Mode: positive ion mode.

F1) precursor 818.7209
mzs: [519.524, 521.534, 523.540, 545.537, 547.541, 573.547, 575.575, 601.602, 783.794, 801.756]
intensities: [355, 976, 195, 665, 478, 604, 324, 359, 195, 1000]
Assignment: Best ion formula, uncertain: C51H96NO6+. A better scan would help confirm this. Retention time: 26.8 min.

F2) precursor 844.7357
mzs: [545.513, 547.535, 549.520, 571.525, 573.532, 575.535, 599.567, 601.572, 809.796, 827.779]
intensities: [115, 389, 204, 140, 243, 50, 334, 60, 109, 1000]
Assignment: Best ion formula, uncertain: C53H98NO6+. A better scan would help confirm this. Retention time: 26.8 min.

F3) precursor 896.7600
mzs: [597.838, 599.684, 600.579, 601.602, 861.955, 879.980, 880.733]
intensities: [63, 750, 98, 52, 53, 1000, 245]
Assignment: Best ion formula, uncertain: C57H100NO6+. What was isolated is the M+2 isotope of that ion. Retention time: 26.8 min.

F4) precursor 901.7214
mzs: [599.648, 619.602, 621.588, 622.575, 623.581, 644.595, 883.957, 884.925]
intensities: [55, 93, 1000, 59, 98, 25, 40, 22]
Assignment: Ion formula C57H98NaO6+; adduct and structure open. A better scan would help confirm this. Retention time: 26.9 min.

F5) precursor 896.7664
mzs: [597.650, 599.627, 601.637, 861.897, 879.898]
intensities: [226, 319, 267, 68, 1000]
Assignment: Best ion formula, uncertain: C57H102NO6+. Much of the strong signal is not assigned to this ion. Retention time: 27.0 min.

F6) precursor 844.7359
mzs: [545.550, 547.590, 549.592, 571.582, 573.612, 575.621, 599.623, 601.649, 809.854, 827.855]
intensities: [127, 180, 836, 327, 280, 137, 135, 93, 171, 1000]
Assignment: Best ion formula, uncertain: C53H98NO6+. Retention time: 27.0 min.

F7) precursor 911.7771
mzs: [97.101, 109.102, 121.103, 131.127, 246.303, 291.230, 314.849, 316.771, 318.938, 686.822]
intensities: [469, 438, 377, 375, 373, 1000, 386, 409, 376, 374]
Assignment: Best ion formula, uncertain: C57H103N2O6+. Another ion of the same compound would help confirm this. Retention time: 27.0 min.

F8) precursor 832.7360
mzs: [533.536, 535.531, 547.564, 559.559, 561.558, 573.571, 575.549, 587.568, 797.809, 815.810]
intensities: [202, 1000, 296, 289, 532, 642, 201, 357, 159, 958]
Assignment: Best ion formula, uncertain: C52H98NO6+. Retention time: 27.0 min.

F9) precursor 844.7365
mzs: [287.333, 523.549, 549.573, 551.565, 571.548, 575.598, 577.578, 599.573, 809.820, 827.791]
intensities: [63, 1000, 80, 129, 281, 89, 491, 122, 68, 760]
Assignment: Ion formula C53H98NO6+; adduct and structure open. A better scan would help confirm this. Retention time: 27.1 min.

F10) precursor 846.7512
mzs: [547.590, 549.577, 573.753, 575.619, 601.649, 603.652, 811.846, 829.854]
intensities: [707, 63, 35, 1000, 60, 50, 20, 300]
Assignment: Ion formula C53H100NO6+; adduct and structure open. A better scan would help confirm this. Retention time: 27.2 min.

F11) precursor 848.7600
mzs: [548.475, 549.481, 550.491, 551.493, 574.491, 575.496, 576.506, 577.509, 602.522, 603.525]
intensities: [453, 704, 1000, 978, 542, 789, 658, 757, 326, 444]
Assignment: Ion formula C53H100NO6+; adduct and structure open. What was isolated is the M+2 isotope of that ion. Retention time: 27.2 min.

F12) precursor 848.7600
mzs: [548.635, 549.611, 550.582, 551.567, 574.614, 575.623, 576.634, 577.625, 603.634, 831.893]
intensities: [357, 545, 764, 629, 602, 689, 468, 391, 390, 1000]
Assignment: Ion formula C53H100NO6+; adduct and structure open. What was isolated is the M+2 isotope of that ion. Retention time: 27.2 min.

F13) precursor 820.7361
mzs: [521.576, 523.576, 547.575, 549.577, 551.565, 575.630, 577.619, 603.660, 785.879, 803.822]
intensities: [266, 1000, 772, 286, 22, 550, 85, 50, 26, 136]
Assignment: Best ion formula, uncertain: C51H98NO6+. A better scan would help confirm this. Retention time: 27.3 min.

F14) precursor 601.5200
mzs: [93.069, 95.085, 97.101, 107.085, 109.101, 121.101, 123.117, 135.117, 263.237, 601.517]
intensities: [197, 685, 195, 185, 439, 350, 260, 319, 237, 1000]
ann: ["C7H9+", "C7H11+", "C7H13+", "C8H11+", "C8H13+", "C9H13+", "C9H15+", "C10H15+", "C18H31O+", "C39H69O4+ (precursor)"]
Assignment: Ion C39H69O4+, likely [M+H-H2O]+ of C39H70O5; structure open. Retention time: 27.4 min.

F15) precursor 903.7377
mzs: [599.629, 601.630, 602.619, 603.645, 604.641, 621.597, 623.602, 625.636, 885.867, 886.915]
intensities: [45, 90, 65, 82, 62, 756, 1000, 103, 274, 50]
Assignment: Ion formula C57H100NaO6+; adduct and structure open. A better scan would help confirm this. Retention time: 27.4 min.

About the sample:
MS platform: LTQ Velos ETD
Run details: run type: pooled QC; method: LC-MS/MS lipidomics, positive mode
Dataset: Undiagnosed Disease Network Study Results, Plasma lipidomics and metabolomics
